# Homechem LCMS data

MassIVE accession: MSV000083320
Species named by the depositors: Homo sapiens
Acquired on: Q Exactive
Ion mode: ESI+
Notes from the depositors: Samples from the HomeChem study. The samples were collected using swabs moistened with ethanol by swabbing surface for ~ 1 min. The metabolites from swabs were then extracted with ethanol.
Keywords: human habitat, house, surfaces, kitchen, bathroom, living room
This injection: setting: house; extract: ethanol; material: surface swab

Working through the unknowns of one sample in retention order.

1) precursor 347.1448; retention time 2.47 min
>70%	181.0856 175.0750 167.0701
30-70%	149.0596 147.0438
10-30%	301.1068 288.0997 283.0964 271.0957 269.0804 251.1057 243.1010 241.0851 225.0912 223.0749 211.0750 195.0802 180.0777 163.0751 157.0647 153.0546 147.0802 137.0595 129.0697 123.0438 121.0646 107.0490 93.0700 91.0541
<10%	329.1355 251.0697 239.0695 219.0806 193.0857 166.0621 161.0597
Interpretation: Low-mass fragments fit 153.0546 C8H9O3+, 129.0697 C10H9+, 123.0438 C7H7O2+, 121.0646 C8H9O+, 107.0490 C7H7O+, 93.0700 C7H9+, 91.0541 C7H7+.

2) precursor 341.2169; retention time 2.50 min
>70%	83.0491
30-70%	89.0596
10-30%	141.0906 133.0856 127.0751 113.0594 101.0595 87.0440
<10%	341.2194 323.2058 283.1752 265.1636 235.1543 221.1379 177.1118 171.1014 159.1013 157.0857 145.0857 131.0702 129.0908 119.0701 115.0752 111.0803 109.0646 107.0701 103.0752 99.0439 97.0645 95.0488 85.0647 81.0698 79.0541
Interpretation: [M+H]+ of C15H32O8; best candidate, uncertain: COCCOCCOCCOCCOCCOCCOCCO. Likely class: Organooxygen compounds. This scan alone may not settle the call.
Annotated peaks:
341.2194: C15H33O8+ (precursor)
159.1013: C8H15O3+
141.0906: C8H13O2+
133.0856: C6H13O3+
129.0908: C7H13O2+
127.0751: C7H11O2+
115.0752: C6H11O2+
113.0594: C6H9O2+
101.0595: C5H9O2+
99.0439: C5H7O2+
89.0596: C4H9O2+
87.0440: C4H7O2+
85.0647: C5H9O+
83.0491: C5H7O+
81.0698: C6H9+
Structure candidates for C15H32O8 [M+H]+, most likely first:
COCCOCCOCCOCCOCCOCCOCCO 56%
something else 44%

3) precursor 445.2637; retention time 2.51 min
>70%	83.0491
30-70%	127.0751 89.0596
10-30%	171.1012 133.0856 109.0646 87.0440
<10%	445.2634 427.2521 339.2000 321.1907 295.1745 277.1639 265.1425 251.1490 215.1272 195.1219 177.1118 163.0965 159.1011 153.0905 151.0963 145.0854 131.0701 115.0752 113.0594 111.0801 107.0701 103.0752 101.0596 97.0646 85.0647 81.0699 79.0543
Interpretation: Likely formula C19H40O11 ([M+H]+, ion C19H41O11+).
Annotated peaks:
445.2634: C19H41O11+ (precursor)
215.1272: C11H19O4+
171.1012: C9H15O3+
133.0856: C6H13O3+
127.0751: C7H11O2+
109.0646: C7H9O+
89.0596: C4H9O2+
87.0440: C4H7O2+
83.0491: C5H7O+
81.0699: C6H9+

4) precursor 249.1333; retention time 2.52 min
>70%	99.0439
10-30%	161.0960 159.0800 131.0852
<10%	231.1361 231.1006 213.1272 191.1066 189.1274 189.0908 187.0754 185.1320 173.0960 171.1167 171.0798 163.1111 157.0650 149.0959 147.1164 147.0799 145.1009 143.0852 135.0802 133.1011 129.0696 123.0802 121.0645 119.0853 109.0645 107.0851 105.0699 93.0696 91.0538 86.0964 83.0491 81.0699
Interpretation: Likely formula C11H20O6 ([M+H]+, ion C11H21O6+).
Annotated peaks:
159.0800: C11H11O+ (H10O5 lost)
149.0959: C10H13O+
131.0852: C10H11+
129.0696: C10H9+
123.0802: C8H11O+
121.0645: C8H9O+
119.0853: C9H11+
109.0645: C7H9O+
107.0851: C8H11+
105.0699: C8H9+
99.0439: C5H7O2+
83.0491: C5H7O+
Structure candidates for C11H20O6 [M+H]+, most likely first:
2-[2-[2-(2-hydroxyethoxy)ethoxy]ethoxy]ethyl prop-2-enoate, C=CC(=O)OCCOCCOCCOCCO 44%
2-[2-(2-hydroxyethoxy)ethoxy]ethyl 4-oxopentanoate, CC(=O)CCC(=O)OCCOCCOCCO 3%
something else 53%

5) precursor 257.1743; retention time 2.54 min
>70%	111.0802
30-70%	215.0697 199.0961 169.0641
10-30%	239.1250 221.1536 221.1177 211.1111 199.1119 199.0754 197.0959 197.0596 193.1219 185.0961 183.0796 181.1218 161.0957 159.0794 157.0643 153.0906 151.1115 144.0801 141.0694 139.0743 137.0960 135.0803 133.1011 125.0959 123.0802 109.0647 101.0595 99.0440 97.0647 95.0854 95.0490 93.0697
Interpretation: Ion formula C14H25O4+; adduct and structure open. This scan alone may not settle the call.
Annotated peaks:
221.1536: C14H21O2+ (2 H2O lost)
199.0961: C10H15O4+ (C4H10 lost)
193.1219: C12H17O2+ (C2H8O2 lost)
181.1218: C11H17O2+ (C3H8O2 lost)
161.0957: C11H13O+ (C3H12O3 lost)
159.0794: C11H11O+ (C3H14O3 lost)
153.0906: C9H13O2+
151.1115: C10H15O+
141.0694: C11H9+
139.0743: C8H11O2+
137.0960: C9H13O+
135.0803: C9H11O+
133.1011: C10H13+
125.0959: C8H13O+
123.0802: C8H11O+
111.0802: C7H11O+
109.0647: C7H9O+
101.0595: C5H9O2+
99.0440: C5H7O2+
97.0647: C6H9O+
95.0854: C7H11+
95.0490: C6H7O+
93.0697: C7H9+

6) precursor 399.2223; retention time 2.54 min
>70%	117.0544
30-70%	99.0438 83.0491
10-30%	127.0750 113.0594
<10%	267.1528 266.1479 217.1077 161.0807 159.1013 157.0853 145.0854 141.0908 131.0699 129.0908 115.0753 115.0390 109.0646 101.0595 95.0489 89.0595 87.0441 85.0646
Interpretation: Tentative composition C17H35O10+. This ion alone may not settle the call.
Annotated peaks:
161.0807: C7H13O4+
131.0699: C6H11O3+
127.0750: C7H11O2+
117.0544: C5H9O3+
113.0594: C6H9O2+
101.0595: C5H9O2+
99.0438: C5H7O2+
89.0595: C4H9O2+
87.0441: C4H7O2+
83.0491: C5H7O+

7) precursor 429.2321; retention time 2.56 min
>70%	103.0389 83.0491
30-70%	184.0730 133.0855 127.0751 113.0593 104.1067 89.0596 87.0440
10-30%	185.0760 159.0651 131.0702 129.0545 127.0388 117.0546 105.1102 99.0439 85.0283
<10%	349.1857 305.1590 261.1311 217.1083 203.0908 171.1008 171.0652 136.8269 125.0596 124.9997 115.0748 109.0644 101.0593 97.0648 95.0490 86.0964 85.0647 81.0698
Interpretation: Low-mass fragments fit 159.0651 C7H11O4+, 133.0855 C6H13O3+, 131.0702 C6H11O3+, 129.0545 C6H9O3+, 127.0751 C7H11O2+, 127.0388 C6H7O3+, 117.0546 C5H9O3+, 113.0593 C6H9O2+, 109.0644 C7H9O+, 104.1067 C5H14NO+, 103.0389 C4H7O3+, 101.0593 C5H9O2+, 99.0439 C5H7O2+, 97.0648 C6H9O+, 89.0596 C4H9O2+, 87.0440 C4H7O2+, 86.0964 C5H12N+, 85.0647 C5H9O+, 85.0283 C4H5O2+, 83.0491 C5H7O+.

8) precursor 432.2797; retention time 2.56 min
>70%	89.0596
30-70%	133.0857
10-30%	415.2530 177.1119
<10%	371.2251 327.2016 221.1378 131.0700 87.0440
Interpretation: [M+NH4]+ of C18H38O10, probably Nonaethylene glycol, OCCOCCOCCOCCOCCOCCOCCOCCOCCO. Likely class: Organooxygen compounds.
Annotated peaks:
415.2530: C18H39O10+ (NH3 lost)
177.1119: C8H17O4+
133.0857: C6H13O3+
89.0596: C4H9O2+
87.0440: C4H7O2+
Structure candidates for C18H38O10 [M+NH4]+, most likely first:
Nonaethylene glycol, OCCOCCOCCOCCOCCOCCOCCOCCOCCO 88%
something else 12%

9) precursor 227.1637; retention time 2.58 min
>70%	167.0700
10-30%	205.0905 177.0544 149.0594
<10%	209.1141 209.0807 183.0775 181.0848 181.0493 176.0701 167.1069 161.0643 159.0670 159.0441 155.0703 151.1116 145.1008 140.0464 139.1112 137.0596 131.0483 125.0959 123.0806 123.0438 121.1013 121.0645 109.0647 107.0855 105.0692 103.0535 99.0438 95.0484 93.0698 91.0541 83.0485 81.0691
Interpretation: Ion formula C13H23O3+; adduct and structure open. This scan alone may not settle the call. Some main peaks are unassigned, so the spectrum may be mixed.

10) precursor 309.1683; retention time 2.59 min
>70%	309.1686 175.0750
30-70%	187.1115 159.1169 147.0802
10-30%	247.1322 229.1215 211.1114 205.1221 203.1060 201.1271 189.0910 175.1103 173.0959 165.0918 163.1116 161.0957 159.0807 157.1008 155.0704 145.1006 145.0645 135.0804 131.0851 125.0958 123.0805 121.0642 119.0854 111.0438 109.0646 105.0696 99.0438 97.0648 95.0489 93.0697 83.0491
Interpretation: Likely formula C17H24O5 ([M+H]+, ion C17H25O5+).
Annotated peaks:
309.1686: C17H25O5+ (precursor)
247.1322: C15H19O3+ (C2H6O2 lost)
229.1215: C15H17O2+ (C2H8O3 lost)
211.1114: C15H15O+ (C2H10O4 lost)
205.1221: C13H17O2+
203.1060: C13H15O2+
201.1271: C14H17O+
189.0910: C12H13O2+
187.1115: C13H15O+
175.0750: C11H11O2+
173.0959: C12H13O+
163.1116: C11H15O+
161.0957: C11H13O+
159.1169: C12H15+
159.0807: C11H11O+
157.1008: C12H13+
155.0704: C8H11O3+
147.0802: C10H11O+
145.1006: C11H13+
145.0645: C10H9O+
135.0804: C9H11O+
131.0851: C10H11+
125.0958: C8H13O+
123.0805: C8H11O+
121.0642: C8H9O+
119.0854: C9H11+
111.0438: C6H7O2+
109.0646: C7H9O+
105.0696: C8H9+
99.0438: C5H7O2+
97.0648: C6H9O+
95.0489: C6H7O+
93.0697: C7H9+
83.0491: C5H7O+

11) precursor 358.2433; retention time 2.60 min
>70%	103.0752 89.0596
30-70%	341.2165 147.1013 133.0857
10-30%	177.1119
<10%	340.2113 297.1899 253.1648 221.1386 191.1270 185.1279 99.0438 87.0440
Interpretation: [M+NH4]+ of C15H32O8, probably COCCOCCOCCOCCOCCOCCOCCO. Likely class: Organooxygen compounds.
Annotated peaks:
341.2165: C15H33O8+ (NH3 lost)
177.1119: C8H17O4+
147.1013: C7H15O3+
133.0857: C6H13O3+
103.0752: C5H11O2+
89.0596: C4H9O2+
Structure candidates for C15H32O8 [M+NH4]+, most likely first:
COCCOCCOCCOCCOCCOCCOCCO 76%
something else 24%

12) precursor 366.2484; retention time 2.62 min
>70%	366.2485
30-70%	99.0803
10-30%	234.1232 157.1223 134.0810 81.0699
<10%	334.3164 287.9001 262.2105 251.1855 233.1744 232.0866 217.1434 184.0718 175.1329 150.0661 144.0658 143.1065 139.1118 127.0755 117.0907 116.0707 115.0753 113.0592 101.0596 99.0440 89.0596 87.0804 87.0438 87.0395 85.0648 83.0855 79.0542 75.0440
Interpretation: Tentative composition C17H36NO7+. The call may need more than this one scan.
Annotated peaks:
366.2485: C17H36NO7+ (precursor)
251.1855: C12H27O5+
233.1744: C12H25O4+
217.1434: C11H21O4+
175.1329: C9H19O3+
157.1223: C9H17O2+
143.1065: C8H15O2+
101.0596: C5H9O2+
99.0803: C6H11O+
99.0440: C5H7O2+
87.0438: C4H7O2+
85.0648: C5H9O+
83.0855: C6H11+
81.0699: C6H9+

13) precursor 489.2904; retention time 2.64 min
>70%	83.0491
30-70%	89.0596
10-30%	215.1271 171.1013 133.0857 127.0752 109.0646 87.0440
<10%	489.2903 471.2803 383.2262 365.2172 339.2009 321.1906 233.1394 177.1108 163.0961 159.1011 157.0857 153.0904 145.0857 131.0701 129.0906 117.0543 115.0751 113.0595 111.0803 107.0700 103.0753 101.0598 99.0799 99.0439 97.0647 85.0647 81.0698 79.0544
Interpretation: Tentative composition C21H45O12+.
Annotated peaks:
489.2903: C21H45O12+ (precursor)
215.1271: C11H19O4+
171.1013: C9H15O3+
133.0857: C6H13O3+
127.0752: C7H11O2+
109.0646: C7H9O+
97.0647: C6H9O+
89.0596: C4H9O2+
87.0440: C4H7O2+
83.0491: C5H7O+
81.0698: C6H9+

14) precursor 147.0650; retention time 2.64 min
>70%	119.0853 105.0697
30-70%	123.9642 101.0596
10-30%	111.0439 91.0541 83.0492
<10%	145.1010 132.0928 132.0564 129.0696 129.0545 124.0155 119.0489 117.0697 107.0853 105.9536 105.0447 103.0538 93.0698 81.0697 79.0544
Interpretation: Likely formula C6H10O4 ([M+H]+, ion C6H11O4+).

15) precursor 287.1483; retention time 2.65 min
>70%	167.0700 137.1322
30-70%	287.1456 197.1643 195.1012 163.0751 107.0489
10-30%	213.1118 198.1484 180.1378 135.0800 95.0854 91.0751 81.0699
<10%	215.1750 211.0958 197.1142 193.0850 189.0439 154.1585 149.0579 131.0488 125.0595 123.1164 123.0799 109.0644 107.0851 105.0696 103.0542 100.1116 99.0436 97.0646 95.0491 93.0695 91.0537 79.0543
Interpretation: [M+H]+ of C14H22O6; best candidate, uncertain: COc1cc(CCCO)cc(OC)c1OC(CO)CO. This scan alone may not settle the call.
Annotated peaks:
287.1456: C14H23O6+ (precursor)
213.1118: C11H17O4+ (C3H6O2 lost)
211.0958: C11H15O4+ (C3H8O2 lost)
195.1012: C11H15O3+ (C3H8O3 lost)
193.0850: C11H13O3+ (C3H10O3 lost)
167.0700: C9H11O3+
137.1322: C10H17+
135.0800: C9H11O+
107.0489: C7H7O+
99.0436: C5H7O2+
95.0854: C7H11+
91.0751: C4H11O2+
81.0699: C6H9+
Structure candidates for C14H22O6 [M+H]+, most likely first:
COc1cc(CCCO)cc(OC)c1OC(CO)CO 61%
something else 39%

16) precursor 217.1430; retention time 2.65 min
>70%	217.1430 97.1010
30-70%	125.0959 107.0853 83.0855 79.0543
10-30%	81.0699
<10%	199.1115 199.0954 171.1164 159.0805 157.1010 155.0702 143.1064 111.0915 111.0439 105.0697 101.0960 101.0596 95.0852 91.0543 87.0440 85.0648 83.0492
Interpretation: A weak lead: MG 8:0;O, C11H22O5, [M+H-H2O]+.
Annotated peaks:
217.1430: C11H21O4+ (precursor)
143.1064: C8H15O2+ (C3H6O2 lost)
125.0959: C8H13O+ (C3H8O3 lost)
107.0853: C8H11+
97.1010: C7H13+
83.0855: C6H11+
83.0492: C5H7O+
81.0699: C6H9+
79.0543: C6H7+
